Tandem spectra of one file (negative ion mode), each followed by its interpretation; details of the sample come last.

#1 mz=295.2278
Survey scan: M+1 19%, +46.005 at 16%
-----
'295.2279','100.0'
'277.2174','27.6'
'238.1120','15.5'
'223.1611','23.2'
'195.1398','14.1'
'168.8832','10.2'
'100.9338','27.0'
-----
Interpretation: The ion is C18H31O3-. A better scan would help confirm this. tR 13.8 min. Energy setting: 30.

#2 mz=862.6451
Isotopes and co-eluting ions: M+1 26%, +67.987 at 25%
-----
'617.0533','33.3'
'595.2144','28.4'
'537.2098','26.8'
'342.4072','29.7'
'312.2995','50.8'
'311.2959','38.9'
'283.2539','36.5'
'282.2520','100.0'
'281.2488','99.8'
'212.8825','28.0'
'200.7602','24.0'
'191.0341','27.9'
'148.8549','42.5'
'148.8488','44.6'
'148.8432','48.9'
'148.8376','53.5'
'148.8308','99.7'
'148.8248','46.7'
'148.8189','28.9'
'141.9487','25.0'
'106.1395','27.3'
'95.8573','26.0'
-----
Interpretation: Ion formula probably C47H91NO10P-. What was isolated is the M+2 isotope of that ion. tR 13.8 min. Energy setting: 30.

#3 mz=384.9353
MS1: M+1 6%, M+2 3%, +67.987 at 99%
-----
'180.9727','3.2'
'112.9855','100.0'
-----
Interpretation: Probably not a sample metabolite as such: salt cluster ion, C6O6F9Na2-. Estimated probability 0.96. tR 13.8 min. Energy setting: 30.

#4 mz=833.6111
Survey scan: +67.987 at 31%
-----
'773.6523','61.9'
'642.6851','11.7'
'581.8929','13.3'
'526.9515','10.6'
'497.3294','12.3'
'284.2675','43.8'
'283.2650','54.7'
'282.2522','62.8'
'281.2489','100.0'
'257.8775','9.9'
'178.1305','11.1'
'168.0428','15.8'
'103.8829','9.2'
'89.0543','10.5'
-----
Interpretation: The ion is C45H87NO10P-. What was isolated is the M+1 isotope of that ion. tR 13.8 min. Energy setting: 30.

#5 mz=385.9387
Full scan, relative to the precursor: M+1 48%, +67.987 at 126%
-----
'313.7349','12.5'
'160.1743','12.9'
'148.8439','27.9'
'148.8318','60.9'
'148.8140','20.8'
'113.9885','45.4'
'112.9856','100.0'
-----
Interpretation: Reads as inorganic or metal-containing ion. Estimated probability 0.80. tR 13.8 min. Energy setting: 30.

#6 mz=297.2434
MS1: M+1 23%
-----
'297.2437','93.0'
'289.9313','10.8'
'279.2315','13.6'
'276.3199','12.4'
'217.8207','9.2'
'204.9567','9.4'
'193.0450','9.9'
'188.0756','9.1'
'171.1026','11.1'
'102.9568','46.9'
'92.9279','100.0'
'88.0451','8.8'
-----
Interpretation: Reads as inorganic or metal-containing ion. Estimated probability 0.80. tR 13.8 min. Energy setting: 30.

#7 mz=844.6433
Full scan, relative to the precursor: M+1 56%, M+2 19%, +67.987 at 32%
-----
'784.6198','9.6' = C45H87NO7P- (loss of C2H4O2)
'671.6225','4.9'
'646.6208','4.3'
'590.2578','4.9'
'524.2816','4.7'
'522.3928','8.8' = C27H57NO6P-
'408.8896','6.1'
'279.2331','100.0' = C18H31O2-
'277.1593','4.6' = C20H21O-
'169.0019','4.8'
'168.0579','4.0'
'152.9516','4.3'
'134.8422','3.7'
'101.9692','4.5'
'77.0442','4.7'
-----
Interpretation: Tentatively the lipid PC O-38:2 (C46H90NO7P, [M+HCOO]-). Estimated probability 0.68. tR 13.9 min. Energy setting: 30.

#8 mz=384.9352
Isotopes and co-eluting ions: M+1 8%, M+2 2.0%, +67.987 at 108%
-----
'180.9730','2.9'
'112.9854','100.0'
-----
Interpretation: Probably not a sample metabolite as such: salt cluster ion, C6O6F9Na2-. Estimated probability 0.96. tR 13.9 min. Energy setting: 30.

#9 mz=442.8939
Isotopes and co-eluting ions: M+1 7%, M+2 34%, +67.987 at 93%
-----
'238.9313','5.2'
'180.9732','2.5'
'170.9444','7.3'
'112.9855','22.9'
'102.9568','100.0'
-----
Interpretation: Reads as inorganic or metal-containing ion. Estimated probability 0.80. tR 14.0 min. Energy setting: 30.

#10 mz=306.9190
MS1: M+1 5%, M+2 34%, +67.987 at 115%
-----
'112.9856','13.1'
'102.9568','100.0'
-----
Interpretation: Reads as inorganic or metal-containing ion. Estimated probability 0.65. tR 14.0 min. Energy setting: 30.

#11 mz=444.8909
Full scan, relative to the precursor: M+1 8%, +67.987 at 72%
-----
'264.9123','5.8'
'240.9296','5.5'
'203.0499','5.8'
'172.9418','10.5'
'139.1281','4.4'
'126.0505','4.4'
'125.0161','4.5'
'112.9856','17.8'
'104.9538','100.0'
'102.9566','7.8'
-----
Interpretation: Reads as inorganic or metal-containing ion. Estimated probability 0.80. tR 14.0 min. Energy setting: 30.

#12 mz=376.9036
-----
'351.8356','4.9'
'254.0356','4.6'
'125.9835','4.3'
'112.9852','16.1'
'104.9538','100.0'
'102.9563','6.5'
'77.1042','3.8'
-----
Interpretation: Reads as inorganic or metal-containing ion. Estimated probability 0.80. The spectrum may be mixed. tR 14.0 min. Energy setting: 30.

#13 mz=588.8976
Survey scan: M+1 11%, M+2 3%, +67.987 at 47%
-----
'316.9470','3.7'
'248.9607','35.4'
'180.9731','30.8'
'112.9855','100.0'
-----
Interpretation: Reads as inorganic or metal-containing ion. Estimated probability 0.80. tR 14.0 min. Energy setting: 30.

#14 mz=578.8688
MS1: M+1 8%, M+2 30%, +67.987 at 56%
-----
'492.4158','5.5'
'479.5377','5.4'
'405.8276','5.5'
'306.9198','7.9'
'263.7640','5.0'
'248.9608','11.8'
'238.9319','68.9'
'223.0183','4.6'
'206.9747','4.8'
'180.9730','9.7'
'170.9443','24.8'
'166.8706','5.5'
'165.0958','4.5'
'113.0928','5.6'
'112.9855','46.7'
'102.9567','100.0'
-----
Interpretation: Reads as inorganic or metal-containing ion. Estimated probability 0.80. tR 14.0 min. Energy setting: 30.

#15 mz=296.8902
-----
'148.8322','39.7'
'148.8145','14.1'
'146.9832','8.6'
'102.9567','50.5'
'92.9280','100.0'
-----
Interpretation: Reads as inorganic or metal-containing ion. Estimated probability 0.80. The spectrum may be mixed. tR 14.0 min. Energy setting: 30.

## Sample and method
Species: Helicoverpa armigera
Acquired on: Thermo Fusion Tribrid Orbitrap
This injection: medium: artificial diet; method: negative mode; treatment: artificial diet (control); material: whole larvae; time: mid response (12-24 h); chromatography: Reversed phase; ACQUITY UPLC HSS T3 (100 x 2.1mm,1.8um)
Dataset: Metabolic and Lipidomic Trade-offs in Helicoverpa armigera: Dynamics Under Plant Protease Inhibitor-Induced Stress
